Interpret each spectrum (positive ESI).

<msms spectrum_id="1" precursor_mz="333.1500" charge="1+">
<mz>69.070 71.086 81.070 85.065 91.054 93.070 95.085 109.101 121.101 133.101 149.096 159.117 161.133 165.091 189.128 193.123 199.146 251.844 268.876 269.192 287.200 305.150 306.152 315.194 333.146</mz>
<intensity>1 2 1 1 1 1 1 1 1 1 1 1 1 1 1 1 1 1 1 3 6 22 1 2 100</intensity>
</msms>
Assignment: Fragments with one fitting formula: 159.117 C12H15+, 149.096 C10H13O+, 121.101 C9H13+, 109.101 C8H13+, 95.085 C7H11+, 93.070 C7H9+, 71.086 C5H11+. No formula scored well. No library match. Observed at 6.4 min.

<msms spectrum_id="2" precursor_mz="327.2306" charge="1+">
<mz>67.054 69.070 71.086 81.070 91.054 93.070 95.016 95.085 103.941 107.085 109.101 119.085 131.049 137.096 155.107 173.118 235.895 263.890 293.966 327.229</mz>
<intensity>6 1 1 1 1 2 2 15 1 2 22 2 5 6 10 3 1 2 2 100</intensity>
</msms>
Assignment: Formula candidates: C22H31O2+ 0.69. Assuming C22H31O2+: fragment formulas: 155.107 C9H15O2+, 137.096 C9H13O+, 131.049 C9H7O+, 119.085 C9H11+, 109.101 C8H13+, 107.085 C8H11+, 95.085 C7H11+, 93.070 C7H9+, 91.054 C7H7+, 81.070 C6H9+, 71.086 C5H11+, 69.070 C5H9+, 67.054 C5H7+. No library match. Observed at 6.4 min.

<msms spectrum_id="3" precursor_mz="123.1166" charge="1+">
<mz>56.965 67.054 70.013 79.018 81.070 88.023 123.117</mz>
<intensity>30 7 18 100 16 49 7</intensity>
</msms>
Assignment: Ion formula probably C9H15+. Some main peaks are unassigned, so the spectrum may be mixed. Observed at 6.4 min.

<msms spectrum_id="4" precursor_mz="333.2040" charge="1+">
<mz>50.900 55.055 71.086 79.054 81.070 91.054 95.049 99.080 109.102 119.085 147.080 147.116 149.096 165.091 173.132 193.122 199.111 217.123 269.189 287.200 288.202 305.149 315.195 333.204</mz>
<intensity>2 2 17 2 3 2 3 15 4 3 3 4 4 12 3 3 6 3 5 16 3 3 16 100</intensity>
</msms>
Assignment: Losses from the precursor: H2O to 315.195, CH2O2 to 287.200, CH2O2 + H2O to 269.189. Fragments with one fitting formula: 173.132 C13H17+, 165.091 C10H13O2+, 149.096 C10H13O+, 147.116 C11H15+, 119.085 C9H11+, 109.102 C8H13+, 99.080 C6H11O+, 95.049 C6H7O+, 91.054 C7H7+, 81.070 C6H9+, 79.054 C6H7+, 71.086 C5H11+, 55.055 C4H7+. No formula scored well. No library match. Observed at 6.4 min.

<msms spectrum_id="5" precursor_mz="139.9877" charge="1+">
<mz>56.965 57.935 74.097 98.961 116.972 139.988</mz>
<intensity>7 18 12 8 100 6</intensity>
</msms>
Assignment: Reads as inorganic or metal-containing ion. This scan alone may not settle the call. Observed at 6.4 min.

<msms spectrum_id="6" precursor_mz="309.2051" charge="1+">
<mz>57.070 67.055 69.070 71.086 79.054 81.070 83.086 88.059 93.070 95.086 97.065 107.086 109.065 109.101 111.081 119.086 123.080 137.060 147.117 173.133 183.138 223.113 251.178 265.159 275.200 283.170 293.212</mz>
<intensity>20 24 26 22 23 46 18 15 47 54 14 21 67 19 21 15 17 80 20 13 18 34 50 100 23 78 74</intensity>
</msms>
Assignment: C18H29O4+; most likely C18H28O4 as [M+H]+. No structure assigned. Observed at 6.4 min.
Peak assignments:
- 183.138 C11H19O2+
- 173.133 C13H17+
- 147.117 C11H15+
- 137.060 C8H9O2+
- 123.080 C8H11O+
- 119.086 C9H11+
- 111.081 C7H11O+
- 109.101 C8H13+
- 109.065 C7H9O+
- 107.086 C8H11+
- 97.065 C6H9O+
- 95.086 C7H11+
- 93.070 C7H9+
- 83.086 C6H11+
- 81.070 C6H9+
- 79.054 C6H7+
- 71.086 C5H11+
- 69.070 C5H9+
- 67.055 C5H7+
- 57.070 C4H9+

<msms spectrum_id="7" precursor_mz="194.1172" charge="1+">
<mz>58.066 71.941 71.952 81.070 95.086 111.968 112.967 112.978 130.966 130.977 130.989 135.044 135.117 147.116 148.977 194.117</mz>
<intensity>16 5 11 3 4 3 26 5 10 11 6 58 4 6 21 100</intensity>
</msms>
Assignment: C11H16NO2+; most likely C11H16NO2 as [M]+. No structure assigned. Observed at 6.4 min.

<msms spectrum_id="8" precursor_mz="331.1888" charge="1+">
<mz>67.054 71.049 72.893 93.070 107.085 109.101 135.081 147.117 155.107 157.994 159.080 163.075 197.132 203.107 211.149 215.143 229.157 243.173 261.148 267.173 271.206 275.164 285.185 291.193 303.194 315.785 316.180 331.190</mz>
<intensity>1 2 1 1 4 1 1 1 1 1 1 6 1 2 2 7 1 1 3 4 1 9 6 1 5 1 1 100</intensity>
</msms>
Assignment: Ion formula probably C20H27O4+. Observed at 6.4 min.
Peak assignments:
- 331.190 C20H27O4+ precursor
- 303.194 C19H27O3+ (CO lost)
- 285.185 C19H25O2+ (CH2O2 lost)
- 275.164 C17H23O3+ (C3H4O lost)
- 267.173 C19H23O+ (CH2O2 + H2O lost)
- 261.148 C16H21O3+ (C4H6O lost)
- 215.143 C15H19O+
- 203.107 C13H15O2+
- 197.132 C15H17+
- 163.075 C10H11O2+
- 159.080 C11H11O+
- 155.107 C9H15O2+
- 147.117 C11H15+
- 135.081 C9H11O+
- 109.101 C8H13+
- 107.085 C8H11+
- 93.070 C7H9+
- 71.049 C4H7O+
- 67.054 C5H7+

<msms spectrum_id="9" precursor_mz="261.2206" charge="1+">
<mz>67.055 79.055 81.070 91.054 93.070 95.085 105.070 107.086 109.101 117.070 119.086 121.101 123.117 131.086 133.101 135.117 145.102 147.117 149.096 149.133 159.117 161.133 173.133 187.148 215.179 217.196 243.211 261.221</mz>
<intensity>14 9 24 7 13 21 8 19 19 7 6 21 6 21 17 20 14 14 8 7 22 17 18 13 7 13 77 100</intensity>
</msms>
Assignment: Tentatively the lipid FA 18:3 (C18H30O2, [M+H-H2O]+). Observed at 6.5 min.
Peak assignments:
- 261.221 C18H29O+ precursor
- 243.211 C18H27+ (H2O lost)
- 217.196 C16H25+ (C2H4O lost)
- 215.179 C16H23+ (C2H6O lost)
- 187.148 C14H19+ (C4H10O lost)
- 173.133 C13H17+ (C5H12O lost)
- 161.133 C12H17+
- 159.117 C12H15+
- 149.133 C11H17+
- 149.096 C10H13O+
- 147.117 C11H15+
- 145.102 C11H13+
- 135.117 C10H15+
- 133.101 C10H13+
- 131.086 C10H11+
- 123.117 C9H15+
- 121.101 C9H13+
- 119.086 C9H11+
- 117.070 C9H9+
- 109.101 C8H13+
- 107.086 C8H11+
- 105.070 C8H9+
- 95.085 C7H11+
- 93.070 C7H9+
- 91.054 C7H7+
- 81.070 C6H9+
- 79.055 C6H7+
- 67.055 C5H7+

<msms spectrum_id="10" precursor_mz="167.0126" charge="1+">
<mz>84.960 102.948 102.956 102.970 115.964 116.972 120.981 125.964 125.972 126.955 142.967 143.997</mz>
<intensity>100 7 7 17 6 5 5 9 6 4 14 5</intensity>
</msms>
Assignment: Reads as inorganic or metal-containing ion. Observed at 6.5 min.

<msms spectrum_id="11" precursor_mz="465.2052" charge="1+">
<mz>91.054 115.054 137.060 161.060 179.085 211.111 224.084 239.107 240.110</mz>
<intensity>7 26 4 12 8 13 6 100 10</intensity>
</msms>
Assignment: Fragments with one fitting formula: 115.054 C9H7+, 91.054 C7H7+. No formula scored well. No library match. Observed at 6.5 min.

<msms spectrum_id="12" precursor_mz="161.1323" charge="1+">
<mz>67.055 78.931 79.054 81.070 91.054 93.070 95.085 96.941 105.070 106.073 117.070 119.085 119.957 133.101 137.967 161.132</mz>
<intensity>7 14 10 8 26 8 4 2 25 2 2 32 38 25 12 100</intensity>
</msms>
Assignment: Composition C12H17+; not identified further. Observed at 6.5 min.
Peak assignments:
- 161.132 C12H17+ precursor
- 133.101 C10H13+ (C2H4 lost)
- 119.085 C9H11+ (C3H6 lost)
- 117.070 C9H9+ (C3H8 lost)
- 105.070 C8H9+ (C4H8 lost)
- 95.085 C7H11+ (C5H6 lost)
- 93.070 C7H9+ (C5H8 lost)
- 91.054 C7H7+ (C5H10 lost)
- 81.070 C6H9+ (C6H8 lost)
- 79.054 C6H7+ (C6H10 lost)
- 67.055 C5H7+ (C7H10 lost)

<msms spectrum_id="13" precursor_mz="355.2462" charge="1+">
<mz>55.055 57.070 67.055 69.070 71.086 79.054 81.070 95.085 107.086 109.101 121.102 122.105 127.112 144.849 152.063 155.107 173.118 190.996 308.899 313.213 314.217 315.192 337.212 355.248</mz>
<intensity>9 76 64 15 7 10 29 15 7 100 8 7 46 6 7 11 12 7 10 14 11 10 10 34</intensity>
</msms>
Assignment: Ion formula probably C20H35O5+. Observed at 6.5 min.
Peak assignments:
- 355.248 C20H35O5+ precursor
- 173.118 C9H17O3+
- 155.107 C9H15O2+
- 127.112 C8H15O+
- 121.102 C9H13+
- 109.101 C8H13+
- 107.086 C8H11+
- 95.085 C7H11+
- 81.070 C6H9+
- 79.054 C6H7+
- 71.086 C5H11+
- 69.070 C5H9+
- 67.055 C5H7+
- 57.070 C4H9+
- 55.055 C4H7+

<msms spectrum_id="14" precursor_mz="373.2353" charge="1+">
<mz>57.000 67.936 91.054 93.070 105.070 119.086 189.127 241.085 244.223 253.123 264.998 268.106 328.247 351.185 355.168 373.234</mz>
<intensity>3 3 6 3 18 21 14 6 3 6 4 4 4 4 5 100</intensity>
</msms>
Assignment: Fragments with one fitting formula: 119.086 C9H11+, 105.070 C8H9+, 93.070 C7H9+, 91.054 C7H7+. Possible markers: 91.054 (benzyl or tropylium). No formula scored well. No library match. Observed at 6.5 min.

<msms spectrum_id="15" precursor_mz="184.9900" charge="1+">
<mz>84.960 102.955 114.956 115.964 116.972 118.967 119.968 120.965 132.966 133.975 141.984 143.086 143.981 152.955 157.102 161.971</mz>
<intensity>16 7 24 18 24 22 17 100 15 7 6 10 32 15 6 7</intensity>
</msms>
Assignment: Reads as inorganic or metal-containing ion. Observed at 6.5 min.

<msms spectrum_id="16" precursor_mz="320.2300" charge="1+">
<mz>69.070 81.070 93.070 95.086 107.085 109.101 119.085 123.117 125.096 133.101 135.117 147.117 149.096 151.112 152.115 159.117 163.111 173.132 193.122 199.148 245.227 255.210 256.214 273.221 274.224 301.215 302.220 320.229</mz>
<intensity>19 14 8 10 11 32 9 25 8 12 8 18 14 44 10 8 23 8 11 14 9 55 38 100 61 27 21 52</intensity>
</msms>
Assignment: Ion formula probably C20H31O3+. The selected precursor is its M+1 isotope peak. Observed at 6.6 min.

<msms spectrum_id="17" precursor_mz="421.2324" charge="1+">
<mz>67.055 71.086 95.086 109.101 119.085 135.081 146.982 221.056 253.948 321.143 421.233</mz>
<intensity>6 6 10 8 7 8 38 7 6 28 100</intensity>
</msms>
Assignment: [M+Na]+ of C18H39O7P, probably Tri(butoxyethyl)phosphate, CCCCOCCOP(=O)(OCCOCCCC)OCCOCCCC. Class: Organic phosphoric acids and derivatives. Observed at 6.6 min.
Chance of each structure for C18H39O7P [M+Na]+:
- Tri(butoxyethyl)phosphate, CCCCOCCOP(=O)(OCCOCCCC)OCCOCCCC: 0.84
- tris[2-(2-methylpropoxy)ethyl] phosphate, CC(C)COCCOP(=O)(OCCOCC(C)C)OCCOCC(C)C: 0.04
- none of these: 0.12
Peak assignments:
- 421.233 C18H39NaO7P+ precursor
- 321.143 C12H27NaO6P+
- 221.056 C6H15NaO5P+
- 146.982 C2H5NaO4P+
- 135.081 C9H11O+
- 119.085 C9H11+
- 109.101 C8H13+
- 95.086 C7H11+
- 71.086 C5H11+
- 67.055 C5H7+

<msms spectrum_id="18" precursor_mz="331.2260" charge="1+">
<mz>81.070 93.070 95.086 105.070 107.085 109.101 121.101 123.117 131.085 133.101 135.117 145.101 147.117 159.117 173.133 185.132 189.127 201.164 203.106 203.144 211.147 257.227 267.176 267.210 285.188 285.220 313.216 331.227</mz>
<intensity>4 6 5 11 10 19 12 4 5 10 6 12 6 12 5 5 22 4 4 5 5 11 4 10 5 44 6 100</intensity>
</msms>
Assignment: C21H31O3+; most likely C21H30O3 as [M+H]+. No structure assigned. Class: Prenol lipids. Observed at 6.6 min.
Chance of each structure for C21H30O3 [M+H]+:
- C=C1C(=O)C2(C)CCC3C1(CCC1C(C)(C(=O)O)CCCC13C)C2: 0.07
- C=C1C(=O)C23CCC4(C)C(C)(C(=O)O)CCCC4(C)C2CCC1C3: 0.03
- none of these: 0.90
Peak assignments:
- 331.227 C21H31O3+ precursor
- 313.216 C21H29O2+ (H2O lost)
- 257.227 C19H29+ (C2H2O3 lost)
- 211.147 C16H19+
- 203.106 C13H15O2+
- 201.164 C15H21+
- 189.127 C13H17O+
- 185.132 C14H17+
- 173.133 C13H17+
- 159.117 C12H15+
- 147.117 C11H15+
- 145.101 C11H13+
- 135.117 C10H15+
- 133.101 C10H13+
- 131.085 C10H11+
- 123.117 C9H15+
- 121.101 C9H13+
- 109.101 C8H13+
- 107.085 C8H11+
- 105.070 C8H9+
- 95.086 C7H11+
- 93.070 C7H9+
- 81.070 C6H9+

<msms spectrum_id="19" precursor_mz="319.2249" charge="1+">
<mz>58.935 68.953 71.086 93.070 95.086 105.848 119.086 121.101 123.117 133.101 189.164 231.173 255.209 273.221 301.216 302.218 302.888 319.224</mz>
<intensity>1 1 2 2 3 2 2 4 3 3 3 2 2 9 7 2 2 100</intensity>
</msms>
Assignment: Losses from the precursor: CH2O2 to 273.221, CH2O2 + H2O to 255.209. Fragments with one fitting formula: 123.117 C9H15+, 121.101 C9H13+, 119.086 C9H11+, 95.086 C7H11+, 93.070 C7H9+, 71.086 C5H11+. No formula scored well. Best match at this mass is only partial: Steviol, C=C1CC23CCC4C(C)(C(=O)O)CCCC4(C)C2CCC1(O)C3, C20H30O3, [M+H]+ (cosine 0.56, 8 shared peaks). Observed at 6.6 min.

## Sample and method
Instrument: Q Exactive
Preparation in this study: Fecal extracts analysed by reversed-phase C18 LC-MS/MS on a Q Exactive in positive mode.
This injection: run type: medium control
Project: ONR Primary - Rat - fecal
Tags: ONR, Stool, metabolomics, sleep, GNPS
